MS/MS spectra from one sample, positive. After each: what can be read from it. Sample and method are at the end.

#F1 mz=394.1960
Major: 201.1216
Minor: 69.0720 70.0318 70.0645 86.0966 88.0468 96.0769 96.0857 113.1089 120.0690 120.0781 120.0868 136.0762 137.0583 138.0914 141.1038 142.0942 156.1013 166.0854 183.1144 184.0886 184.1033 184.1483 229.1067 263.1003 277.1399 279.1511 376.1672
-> Ion C19H28N3O6+, likely [M+H]+ of C19H27N3O6; structure open. Eluted at 720 s.

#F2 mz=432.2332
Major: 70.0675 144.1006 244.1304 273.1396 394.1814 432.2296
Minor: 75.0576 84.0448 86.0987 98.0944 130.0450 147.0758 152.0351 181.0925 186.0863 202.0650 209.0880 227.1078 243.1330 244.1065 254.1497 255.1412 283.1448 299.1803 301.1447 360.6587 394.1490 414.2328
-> Low-mass fragments fit 147.0758 C5H11N2O3+, 84.0448 C4H6NO+. Formula: undetermined. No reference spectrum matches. Eluted at 718 s.

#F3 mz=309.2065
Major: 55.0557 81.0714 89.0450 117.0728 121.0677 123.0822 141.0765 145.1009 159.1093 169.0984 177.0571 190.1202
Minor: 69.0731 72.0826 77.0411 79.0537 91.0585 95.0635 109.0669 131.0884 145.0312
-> Low-mass fragments fit 145.1009 C11H13+, 79.0537 C6H7+. Formula: undetermined. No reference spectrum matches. Eluted at 723 s.

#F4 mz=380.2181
Major: 120.0806 [C8H10N+] 221.1279 [C12H17N2O2+]
Minor: 56.0527 74.0602 [C3H8NO+] 84.0457 91.0541 101.0707 [C4H9N2O+] 103.0533 105.0693 117.0635 118.0669 119.0759 127.0545 130.0661 [C9H8N+] 132.0823 143.0738 158.0951 160.1108 176.1082 [C11H14NO+] 177.0986 186.0962 205.0945 221.1574 249.1242 [C13H17N2O3+] 279.1524 279.1708 [C15H23N2O3+] 291.1907 380.2169 [C19H30N3O5+ (precursor)]
-> Tentatively Thr-Phe-Leu, CC(C)CC(NC(=O)C(Cc1ccccc1)NC(=O)C(N)C(C)O)C(=O)O or a related isomer (C19H29N3O5, [M+H]+). Likely class: Polypeptides. Confidence 0.51. Eluted at 717 s.
Chance of each structure for C19H29N3O5 [M+H]+: 22% Thr-Phe-Leu, CC(C)CC(NC(=O)C(Cc1ccccc1)NC(=O)C(N)C(C)O)C(=O)O; 9% Thr-Phe-Ile, CCC(C)C(NC(=O)C(Cc1ccccc1)NC(=O)C(N)C(C)O)C(=O)O; 69% other

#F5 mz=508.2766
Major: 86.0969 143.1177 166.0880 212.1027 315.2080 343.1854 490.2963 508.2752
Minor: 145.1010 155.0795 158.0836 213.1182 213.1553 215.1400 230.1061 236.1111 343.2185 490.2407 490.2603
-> Low-mass fragments fit 145.1010 C11H13+, 86.0969 C5H12N+. Possible markers: 86.0969 (leucine or isoleucine immonium). Formula: undetermined. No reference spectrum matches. Eluted at 722 s.

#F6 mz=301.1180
Major: 70.0664 128.0507 [C9H6N+] 130.0659 [C9H8N+] 158.0626 176.0690 204.0673 [C14H8N2+•] 227.1168 [C14H15N2O+ loss of C2H2O3] 255.1134 [C15H15N2O2+ loss of CH2O2] 301.1193 [C16H17N2O4+ (precursor)]
Minor: 77.0418 79.0533 81.0737 84.0478 84.0842 91.0548 98.0607 103.0547 [C8H7+] 120.0801 [C8H10N+] 128.1172 131.0472 135.0487 148.0748 209.1049 227.1436 228.1304 244.1358 245.1313 271.0639
-> Ion C16H17N2O4+, likely [M+H]+ of C16H16N2O4; structure open. Confidence 0.85. Eluted at 723 s.

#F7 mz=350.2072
Major: 120.0816 [C8H10N+] 191.1121
Minor: 70.0689 86.0986 91.0535 [C7H7+] 103.0518 103.0662 132.1034 219.1161 [C17H15+] 231.0995 279.1724 [C15H23N2O3+ loss of C3H5NO]
-> Ion formula probably C18H28N3O4+. This spectrum alone may not be enough to confirm it. Confidence 0.74. Eluted at 728 s.

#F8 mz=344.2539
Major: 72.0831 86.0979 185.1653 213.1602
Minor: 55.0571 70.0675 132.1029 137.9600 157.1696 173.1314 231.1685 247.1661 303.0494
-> Ion formula probably C17H34N3O4+. This spectrum alone may not be enough to confirm it. Eluted at 725 s.

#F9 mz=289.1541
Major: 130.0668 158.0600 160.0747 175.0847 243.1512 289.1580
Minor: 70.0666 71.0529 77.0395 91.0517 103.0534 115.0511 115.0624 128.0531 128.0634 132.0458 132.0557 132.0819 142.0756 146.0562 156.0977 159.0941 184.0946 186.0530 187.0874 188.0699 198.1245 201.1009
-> Low-mass fragments fit 132.0819 C9H10N+, 77.0395 C6H5+. Formula: undetermined. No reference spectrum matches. Eluted at 723 s.

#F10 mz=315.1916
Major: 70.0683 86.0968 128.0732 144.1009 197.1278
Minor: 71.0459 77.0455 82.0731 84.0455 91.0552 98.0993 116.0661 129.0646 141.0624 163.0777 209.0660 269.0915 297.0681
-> Low-mass fragments fit 86.0968 C5H12N+, 84.0455 C4H6NO+. Possible markers: 86.0968 (leucine or isoleucine immonium), 84.0455 (glutamate or glutamine fragment). Formula: undetermined. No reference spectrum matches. Eluted at 721 s.

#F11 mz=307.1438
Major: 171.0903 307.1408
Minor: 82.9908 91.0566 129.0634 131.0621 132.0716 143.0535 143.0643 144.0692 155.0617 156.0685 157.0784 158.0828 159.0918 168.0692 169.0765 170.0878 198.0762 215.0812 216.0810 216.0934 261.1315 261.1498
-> Neutral losses: C3H9NO2 to 216.0810. Low-mass fragments fit 159.0918 C10H11N2+. Possible markers: 159.0918 (tryptophan immonium). Formula: undetermined. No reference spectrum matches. Eluted at 716 s.

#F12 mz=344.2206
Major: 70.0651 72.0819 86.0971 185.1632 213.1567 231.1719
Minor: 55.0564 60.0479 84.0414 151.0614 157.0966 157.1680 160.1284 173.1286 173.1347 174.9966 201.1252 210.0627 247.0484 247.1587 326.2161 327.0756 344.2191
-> Low-mass fragments fit 86.0971 C5H12N+, 72.0819 C4H10N+, 70.0651 C4H8N+. Possible markers: 86.0971 (leucine or isoleucine immonium), 70.0651 (proline immonium). Formula: undetermined. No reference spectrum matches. Eluted at 728 s.

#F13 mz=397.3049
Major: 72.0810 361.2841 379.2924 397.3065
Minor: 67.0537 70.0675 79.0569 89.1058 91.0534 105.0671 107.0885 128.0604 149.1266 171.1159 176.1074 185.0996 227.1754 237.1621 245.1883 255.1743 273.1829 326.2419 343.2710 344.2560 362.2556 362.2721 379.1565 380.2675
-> Ion formula probably C22H41N2O4+. A better scan would help confirm this. Eluted at 726 s.

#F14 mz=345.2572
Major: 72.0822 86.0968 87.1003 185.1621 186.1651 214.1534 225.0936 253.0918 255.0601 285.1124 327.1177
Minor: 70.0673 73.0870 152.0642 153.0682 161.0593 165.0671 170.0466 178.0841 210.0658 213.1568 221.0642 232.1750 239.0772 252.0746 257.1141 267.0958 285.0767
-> Ion formula probably C17H34N3O4+. The selected precursor is its M+1 isotope peak. Eluted at 727 s.

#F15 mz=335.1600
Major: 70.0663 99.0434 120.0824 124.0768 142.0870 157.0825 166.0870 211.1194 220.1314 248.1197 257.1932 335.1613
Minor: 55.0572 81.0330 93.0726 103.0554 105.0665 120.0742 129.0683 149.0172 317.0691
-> Low-mass fragments fit 142.0870 C7H12NO2+, 124.0768 C7H10NO+, 103.0554 C8H7+, 70.0663 C4H8N+. Possible markers: 70.0663 (proline immonium). Formula: undetermined. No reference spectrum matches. Eluted at 722 s.

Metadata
Source given for the study: vinegar
Acquired on: Agilent 5977B,  TripleTOF5600
Material: commercial vinegar
Project: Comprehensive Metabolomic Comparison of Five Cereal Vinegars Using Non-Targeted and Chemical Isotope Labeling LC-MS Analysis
